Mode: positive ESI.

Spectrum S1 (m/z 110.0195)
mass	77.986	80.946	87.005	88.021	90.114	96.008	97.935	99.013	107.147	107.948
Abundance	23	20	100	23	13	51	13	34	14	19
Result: Likely magnesium adduct ion: MgC2H7O2Na+. This scan alone may not settle the call. (p = 0.80). Eluted at 285 s.

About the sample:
Mass spectrometer: maXis
Preparation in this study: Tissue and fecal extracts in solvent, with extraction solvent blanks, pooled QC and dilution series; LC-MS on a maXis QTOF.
Sample metadata: run type: pooled QC
Study: CalTech murine model autism study
